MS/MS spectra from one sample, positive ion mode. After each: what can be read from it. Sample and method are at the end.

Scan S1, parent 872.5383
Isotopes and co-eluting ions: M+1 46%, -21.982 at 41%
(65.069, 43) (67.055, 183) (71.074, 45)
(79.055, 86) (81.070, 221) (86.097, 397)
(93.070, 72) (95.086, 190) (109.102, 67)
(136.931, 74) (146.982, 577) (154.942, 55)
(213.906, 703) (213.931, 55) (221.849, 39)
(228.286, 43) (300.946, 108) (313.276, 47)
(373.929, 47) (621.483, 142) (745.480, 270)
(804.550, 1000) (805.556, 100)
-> Small ions: 109.102 C8H13+, 95.086 C7H11+, 93.070 C7H9+, 86.097 C5H12N+, 81.070 C6H9+, 79.055 C6H7+, 67.055 C5H7+. Retention 8.8 min. CE 40.

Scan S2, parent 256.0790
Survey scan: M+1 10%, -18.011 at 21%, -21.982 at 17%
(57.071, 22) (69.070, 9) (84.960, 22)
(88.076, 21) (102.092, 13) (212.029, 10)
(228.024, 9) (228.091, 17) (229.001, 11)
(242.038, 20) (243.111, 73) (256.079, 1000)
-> Tentative composition C9H15NNaO6+. Possibly formed in the source. Retention 8.8 min. CE 40.

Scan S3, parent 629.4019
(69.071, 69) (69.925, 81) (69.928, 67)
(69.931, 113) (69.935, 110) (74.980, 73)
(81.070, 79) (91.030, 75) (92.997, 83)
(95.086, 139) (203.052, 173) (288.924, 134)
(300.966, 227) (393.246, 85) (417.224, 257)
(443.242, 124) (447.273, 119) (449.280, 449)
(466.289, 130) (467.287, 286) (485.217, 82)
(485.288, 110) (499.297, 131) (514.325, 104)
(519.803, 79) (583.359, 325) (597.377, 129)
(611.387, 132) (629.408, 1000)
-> Small ions: 95.086 C7H11+, 81.070 C6H9+, 69.071 C5H9+. The spectrum may be mixed. Retention 8.8 min. CE 40.

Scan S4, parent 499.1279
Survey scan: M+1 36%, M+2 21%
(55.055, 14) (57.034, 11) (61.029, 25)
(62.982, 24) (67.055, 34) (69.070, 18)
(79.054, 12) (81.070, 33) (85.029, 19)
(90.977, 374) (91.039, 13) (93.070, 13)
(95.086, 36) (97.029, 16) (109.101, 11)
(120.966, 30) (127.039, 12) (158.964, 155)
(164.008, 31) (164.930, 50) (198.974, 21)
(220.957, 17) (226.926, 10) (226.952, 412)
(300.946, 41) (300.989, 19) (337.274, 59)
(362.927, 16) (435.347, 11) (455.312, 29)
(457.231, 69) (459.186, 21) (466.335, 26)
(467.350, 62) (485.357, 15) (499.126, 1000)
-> Small ions: 95.086 C7H11+, 81.070 C6H9+, 67.055 C5H7+, 61.029 C2H5O2+. Retention 8.8 min. CE 40.

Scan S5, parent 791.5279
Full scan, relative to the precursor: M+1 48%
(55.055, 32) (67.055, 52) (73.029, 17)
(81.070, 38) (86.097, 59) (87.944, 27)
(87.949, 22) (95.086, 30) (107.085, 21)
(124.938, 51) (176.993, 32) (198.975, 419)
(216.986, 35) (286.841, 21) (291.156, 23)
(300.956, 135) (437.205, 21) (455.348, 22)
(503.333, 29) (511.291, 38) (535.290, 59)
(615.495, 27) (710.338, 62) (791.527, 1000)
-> Small ions: 107.085 C8H11+, 95.086 C7H11+, 86.097 C5H12N+, 81.070 C6H9+, 67.055 C5H7+, 55.055 C4H7+. Retention 8.8 min. CE 40.

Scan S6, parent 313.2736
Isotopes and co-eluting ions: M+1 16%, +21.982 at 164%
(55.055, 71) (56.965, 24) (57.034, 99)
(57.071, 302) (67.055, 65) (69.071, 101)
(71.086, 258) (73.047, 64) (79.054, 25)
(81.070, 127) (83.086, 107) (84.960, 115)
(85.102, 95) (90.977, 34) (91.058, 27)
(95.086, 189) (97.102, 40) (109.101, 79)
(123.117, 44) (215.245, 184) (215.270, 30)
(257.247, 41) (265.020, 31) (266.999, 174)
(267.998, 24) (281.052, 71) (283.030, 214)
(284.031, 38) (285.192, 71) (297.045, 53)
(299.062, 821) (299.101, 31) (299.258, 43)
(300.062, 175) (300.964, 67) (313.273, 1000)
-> The ion is C19H37O3+. Retention 8.8 min. CE 40.

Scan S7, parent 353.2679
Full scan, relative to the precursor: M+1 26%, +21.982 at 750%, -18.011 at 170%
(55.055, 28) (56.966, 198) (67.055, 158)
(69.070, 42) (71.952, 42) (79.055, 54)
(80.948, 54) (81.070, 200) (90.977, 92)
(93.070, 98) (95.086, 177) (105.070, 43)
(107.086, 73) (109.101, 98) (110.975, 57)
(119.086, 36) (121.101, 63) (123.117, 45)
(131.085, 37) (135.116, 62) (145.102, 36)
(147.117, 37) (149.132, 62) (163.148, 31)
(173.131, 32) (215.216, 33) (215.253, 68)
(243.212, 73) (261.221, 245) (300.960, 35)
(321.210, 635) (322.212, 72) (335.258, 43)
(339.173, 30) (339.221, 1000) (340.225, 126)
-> Tentative composition C21H37O4+. Some main peaks are unassigned, so the spectrum may be mixed. Retention 8.8 min. CE 40.

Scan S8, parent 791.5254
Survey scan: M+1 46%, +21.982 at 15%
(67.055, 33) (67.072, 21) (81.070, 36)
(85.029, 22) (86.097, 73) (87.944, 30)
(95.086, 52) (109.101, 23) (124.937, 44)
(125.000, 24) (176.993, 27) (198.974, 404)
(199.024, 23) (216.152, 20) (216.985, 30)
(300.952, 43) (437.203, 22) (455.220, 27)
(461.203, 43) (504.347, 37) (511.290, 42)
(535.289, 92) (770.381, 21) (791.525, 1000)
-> Small ions: 109.101 C8H13+, 95.086 C7H11+, 86.097 C5H12N+, 85.029 C4H5O2+, 81.070 C6H9+, 67.055 C5H7+. Retention 8.8 min. CE 40.

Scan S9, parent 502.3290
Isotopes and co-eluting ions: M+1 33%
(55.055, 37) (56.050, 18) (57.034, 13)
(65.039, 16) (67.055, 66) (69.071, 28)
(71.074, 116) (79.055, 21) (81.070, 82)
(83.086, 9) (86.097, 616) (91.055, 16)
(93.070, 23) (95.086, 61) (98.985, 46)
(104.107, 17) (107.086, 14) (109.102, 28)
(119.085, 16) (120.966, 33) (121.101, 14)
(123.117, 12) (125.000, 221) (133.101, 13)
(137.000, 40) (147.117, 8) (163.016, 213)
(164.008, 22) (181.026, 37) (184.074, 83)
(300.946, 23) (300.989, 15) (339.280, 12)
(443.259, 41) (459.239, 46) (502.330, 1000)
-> C26H49NO6P+; most likely C26H48NO6P as [M+H]+. No structure assigned. Likely class: Glycerophospholipids. Retention 8.8 min. CE 40.
Peaks: 55.055: C4H7+; 67.055: C5H7+; 69.071: C5H9+; 81.070: C6H9+; 86.097: C5H12N+; 95.086: C7H11+; 98.985: H4O4P+; 109.102: C8H13+; 125.000: C2H6O4P+; 137.000: C3H6O4P+; 163.016: C5H8O4P+; 181.026: C5H10O5P+; 184.074: C5H15NO4P+; 443.259: C23H40O6P+ (C3H9N lost); 502.330: precursor

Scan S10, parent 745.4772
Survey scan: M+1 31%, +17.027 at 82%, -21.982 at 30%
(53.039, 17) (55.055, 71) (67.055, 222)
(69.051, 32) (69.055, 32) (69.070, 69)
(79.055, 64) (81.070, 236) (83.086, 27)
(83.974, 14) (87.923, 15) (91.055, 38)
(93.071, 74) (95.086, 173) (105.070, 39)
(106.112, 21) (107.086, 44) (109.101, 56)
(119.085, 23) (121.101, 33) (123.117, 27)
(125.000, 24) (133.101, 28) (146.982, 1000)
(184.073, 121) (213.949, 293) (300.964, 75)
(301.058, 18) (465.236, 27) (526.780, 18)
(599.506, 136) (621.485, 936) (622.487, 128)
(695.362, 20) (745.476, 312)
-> Small ions: 109.101 C8H13+, 95.086 C7H11+, 93.071 C7H9+, 81.070 C6H9+, 79.055 C6H7+, 69.070 C5H9+, 67.055 C5H7+, 55.055 C4H7+. Retention 8.8 min. CE 40.

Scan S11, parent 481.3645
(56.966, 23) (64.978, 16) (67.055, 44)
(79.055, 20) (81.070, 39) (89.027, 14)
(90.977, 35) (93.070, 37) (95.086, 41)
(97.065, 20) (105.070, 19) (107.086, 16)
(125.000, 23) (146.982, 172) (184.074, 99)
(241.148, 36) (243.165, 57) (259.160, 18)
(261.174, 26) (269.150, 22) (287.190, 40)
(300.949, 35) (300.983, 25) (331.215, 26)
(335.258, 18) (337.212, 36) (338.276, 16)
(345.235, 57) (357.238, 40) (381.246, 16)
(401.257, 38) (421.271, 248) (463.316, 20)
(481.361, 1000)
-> Small ions: 107.086 C8H11+, 105.070 C8H9+, 97.065 C6H9O+, 95.086 C7H11+, 93.070 C7H9+, 81.070 C6H9+, 79.055 C6H7+, 67.055 C5H7+. The spectrum may be mixed. Retention 8.8 min. CE 40.

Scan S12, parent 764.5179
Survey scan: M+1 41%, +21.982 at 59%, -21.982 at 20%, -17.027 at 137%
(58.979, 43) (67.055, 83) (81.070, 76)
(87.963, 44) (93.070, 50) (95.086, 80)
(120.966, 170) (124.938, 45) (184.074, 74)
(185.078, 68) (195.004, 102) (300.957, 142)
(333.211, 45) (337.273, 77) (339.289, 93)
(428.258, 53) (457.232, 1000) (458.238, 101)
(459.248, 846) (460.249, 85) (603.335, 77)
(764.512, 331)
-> Small ions: 95.086 C7H11+, 81.070 C6H9+, 67.055 C5H7+. Retention 8.8 min. CE 40.

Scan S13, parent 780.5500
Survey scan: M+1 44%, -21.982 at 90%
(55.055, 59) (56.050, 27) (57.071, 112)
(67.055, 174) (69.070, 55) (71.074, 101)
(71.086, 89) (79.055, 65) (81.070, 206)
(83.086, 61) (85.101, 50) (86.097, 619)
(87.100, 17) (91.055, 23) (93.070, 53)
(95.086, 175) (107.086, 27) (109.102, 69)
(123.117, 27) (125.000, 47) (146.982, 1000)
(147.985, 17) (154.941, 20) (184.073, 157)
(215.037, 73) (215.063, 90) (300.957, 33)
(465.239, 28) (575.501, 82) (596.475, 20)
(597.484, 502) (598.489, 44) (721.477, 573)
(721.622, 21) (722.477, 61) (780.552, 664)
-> C42H80NNaO8P+; most likely C42H80NO8P as [M+Na]+. No structure assigned. Likely class: Glycerophospholipids. Retention 8.8 min. CE 40.
Peaks: 55.055: C4H7+; 57.071: C4H9+; 67.055: C5H7+; 69.070: C5H9+; 71.086: C5H11+; 79.055: C6H7+; 81.070: C6H9+; 83.086: C6H11+; 85.101: C6H13+; 86.097: C5H12N+; 93.070: C7H9+; 95.086: C7H11+; 109.102: C8H13+; 146.982: C2H5NaO4P+; 575.501: C35H68NaO4+; 721.477: C39H71NaO8P+ (C3H9N lost); 722.477: C38H70NNaO8P+ (C4H10 lost); 780.552: precursor

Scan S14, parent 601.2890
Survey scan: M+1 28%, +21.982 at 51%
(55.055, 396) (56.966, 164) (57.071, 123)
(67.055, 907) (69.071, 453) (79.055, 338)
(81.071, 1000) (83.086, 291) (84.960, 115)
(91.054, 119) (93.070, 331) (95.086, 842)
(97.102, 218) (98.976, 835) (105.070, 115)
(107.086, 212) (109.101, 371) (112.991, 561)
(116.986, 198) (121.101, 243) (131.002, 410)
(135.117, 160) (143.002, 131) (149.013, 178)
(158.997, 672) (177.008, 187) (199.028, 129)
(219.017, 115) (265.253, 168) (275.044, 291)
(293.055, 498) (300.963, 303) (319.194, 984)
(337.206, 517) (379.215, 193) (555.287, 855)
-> Small ions: 135.117 C10H15+, 121.101 C9H13+, 109.101 C8H13+, 107.086 C8H11+, 105.070 C8H9+, 97.102 C7H13+, 95.086 C7H11+, 93.070 C7H9+, 91.054 C7H7+, 83.086 C6H11+, 81.071 C6H9+, 79.055 C6H7+, 69.071 C5H9+, 67.055 C5H7+, 57.071 C4H9+, 55.055 C4H7+. Retention 8.8 min. CE 40.

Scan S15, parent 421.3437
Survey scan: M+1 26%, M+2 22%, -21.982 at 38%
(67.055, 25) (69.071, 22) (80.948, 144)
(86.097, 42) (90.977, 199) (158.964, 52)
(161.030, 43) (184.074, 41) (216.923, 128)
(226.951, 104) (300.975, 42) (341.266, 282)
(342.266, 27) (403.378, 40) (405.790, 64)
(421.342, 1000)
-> Small ions: 86.097 C5H12N+, 69.071 C5H9+, 67.055 C5H7+. Retention 8.8 min. CE 40.

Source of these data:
Organism or sample type: Triticum aestivum
Acquired on: Thermo Q Exactive HF-X Orbitrap
Sample metadata: material: grain; method: positive polarity, C18; extract: 80% methanol; strain: Zhengmai 7698; cultivar: ZM7698; sample source: wheat grains
Title: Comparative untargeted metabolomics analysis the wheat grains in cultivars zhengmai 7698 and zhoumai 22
